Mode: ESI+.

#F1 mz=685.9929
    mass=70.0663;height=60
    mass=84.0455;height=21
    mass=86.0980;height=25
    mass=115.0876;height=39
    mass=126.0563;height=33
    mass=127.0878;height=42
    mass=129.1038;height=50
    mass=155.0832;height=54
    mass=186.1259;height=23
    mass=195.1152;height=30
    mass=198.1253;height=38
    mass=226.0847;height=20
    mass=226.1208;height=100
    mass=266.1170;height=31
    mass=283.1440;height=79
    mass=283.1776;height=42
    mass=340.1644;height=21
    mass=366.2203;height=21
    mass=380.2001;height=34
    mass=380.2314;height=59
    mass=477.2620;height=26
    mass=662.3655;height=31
By mass alone: 127.0878 C6H11N2O+, 126.0563 C6H8NO2+, 115.0876 C5H11N2O+, 84.0455 C4H6NO+, 70.0663 C4H8N+. Often a marker: 84.0455 (glutamate or glutamine fragment), 70.0663 (proline immonium); isomers are possible. tR 198 s.

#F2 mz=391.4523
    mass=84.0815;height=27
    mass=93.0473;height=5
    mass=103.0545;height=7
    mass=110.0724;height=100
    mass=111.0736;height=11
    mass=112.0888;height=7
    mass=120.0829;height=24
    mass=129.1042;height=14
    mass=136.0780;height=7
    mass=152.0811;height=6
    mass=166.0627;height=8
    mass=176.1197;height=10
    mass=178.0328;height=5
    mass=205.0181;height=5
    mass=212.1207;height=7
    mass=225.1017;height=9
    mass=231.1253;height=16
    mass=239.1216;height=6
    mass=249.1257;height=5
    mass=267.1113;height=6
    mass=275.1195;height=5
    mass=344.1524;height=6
By mass alone: 103.0545 C8H7+, 84.0815 C5H10N+. Often a marker: 84.0815 (lysine or pipecolate immonium); isomers are possible. tR 193 s.

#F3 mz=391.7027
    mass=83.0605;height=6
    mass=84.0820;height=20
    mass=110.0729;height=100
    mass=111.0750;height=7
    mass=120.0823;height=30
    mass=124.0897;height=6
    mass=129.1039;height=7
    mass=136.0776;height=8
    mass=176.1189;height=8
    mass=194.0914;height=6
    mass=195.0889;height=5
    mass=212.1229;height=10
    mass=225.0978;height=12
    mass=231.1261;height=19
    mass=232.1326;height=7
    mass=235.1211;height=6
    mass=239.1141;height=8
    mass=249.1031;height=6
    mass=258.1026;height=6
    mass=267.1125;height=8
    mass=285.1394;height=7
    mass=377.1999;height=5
By mass alone: 120.0823 C8H10N+, 84.0820 C5H10N+, 83.0605 C4H7N2+. Often a marker: 120.0823 (phenylalanine immonium), 84.0820 (lysine or pipecolate immonium); isomers are possible. tR 194 s.

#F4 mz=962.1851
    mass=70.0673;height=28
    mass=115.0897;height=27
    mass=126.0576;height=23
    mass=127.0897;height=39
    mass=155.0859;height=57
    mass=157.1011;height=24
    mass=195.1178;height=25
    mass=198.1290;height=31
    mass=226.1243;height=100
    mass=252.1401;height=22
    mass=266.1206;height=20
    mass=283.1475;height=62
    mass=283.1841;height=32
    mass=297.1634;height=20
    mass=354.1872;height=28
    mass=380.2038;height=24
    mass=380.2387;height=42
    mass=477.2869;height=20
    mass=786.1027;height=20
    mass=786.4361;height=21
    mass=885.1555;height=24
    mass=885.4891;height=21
By mass alone: 157.1011 C12H13+, 155.0859 C12H11+. tR 178 s.

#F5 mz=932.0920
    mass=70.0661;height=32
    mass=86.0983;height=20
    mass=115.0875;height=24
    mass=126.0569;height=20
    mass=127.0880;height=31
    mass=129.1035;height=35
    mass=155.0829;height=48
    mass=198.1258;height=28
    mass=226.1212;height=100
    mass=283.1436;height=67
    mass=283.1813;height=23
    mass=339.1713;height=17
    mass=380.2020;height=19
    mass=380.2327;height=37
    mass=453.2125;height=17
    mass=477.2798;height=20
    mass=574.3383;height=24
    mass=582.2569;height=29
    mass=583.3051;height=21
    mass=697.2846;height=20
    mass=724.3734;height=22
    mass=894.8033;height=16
By mass alone: 129.1035 C6H13N2O+, 127.0880 C6H11N2O+, 115.0875 C5H11N2O+, 70.0661 C4H8N+. Often a marker: 70.0661 (proline immonium); isomers are possible. tR 199 s.

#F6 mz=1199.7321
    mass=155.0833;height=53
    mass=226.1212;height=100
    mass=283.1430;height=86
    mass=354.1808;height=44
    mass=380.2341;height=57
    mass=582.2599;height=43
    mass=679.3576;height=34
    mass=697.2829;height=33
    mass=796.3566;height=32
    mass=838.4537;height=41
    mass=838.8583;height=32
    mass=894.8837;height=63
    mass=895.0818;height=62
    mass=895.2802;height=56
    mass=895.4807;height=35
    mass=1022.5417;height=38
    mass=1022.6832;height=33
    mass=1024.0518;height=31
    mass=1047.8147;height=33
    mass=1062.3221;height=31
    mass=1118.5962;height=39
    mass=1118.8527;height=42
Unassigned. tR 199 s.

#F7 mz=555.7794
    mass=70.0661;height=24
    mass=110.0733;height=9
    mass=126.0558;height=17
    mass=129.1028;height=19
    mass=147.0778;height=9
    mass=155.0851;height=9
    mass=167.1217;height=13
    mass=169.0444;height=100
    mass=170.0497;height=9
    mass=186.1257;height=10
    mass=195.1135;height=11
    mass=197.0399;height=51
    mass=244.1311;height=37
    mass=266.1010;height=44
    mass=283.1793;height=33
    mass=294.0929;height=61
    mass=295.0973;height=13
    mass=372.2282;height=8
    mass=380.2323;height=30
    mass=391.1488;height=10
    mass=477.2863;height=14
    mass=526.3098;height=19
By mass alone: 126.0558 C6H8NO2+, 70.0661 C4H8N+. Often a marker: 70.0661 (proline immonium); isomers are possible. tR 192 s.

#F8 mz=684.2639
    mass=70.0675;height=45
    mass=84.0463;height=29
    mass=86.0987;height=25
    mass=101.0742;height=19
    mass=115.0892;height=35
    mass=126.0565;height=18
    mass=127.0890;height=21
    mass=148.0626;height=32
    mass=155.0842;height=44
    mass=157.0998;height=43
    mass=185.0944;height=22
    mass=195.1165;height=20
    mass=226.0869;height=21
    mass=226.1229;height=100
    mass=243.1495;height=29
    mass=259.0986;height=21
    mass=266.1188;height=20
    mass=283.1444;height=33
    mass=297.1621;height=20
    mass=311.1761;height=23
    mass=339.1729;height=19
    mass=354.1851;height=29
By mass alone: 126.0565 C6H8NO2+. tR 185 s.

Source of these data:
Organism: Homo sapiens
MS platform: maXis
Extract: methanol
Material: saliva
Time: time point 5
Project: SEED - Saliva Metabolomics
MassIVE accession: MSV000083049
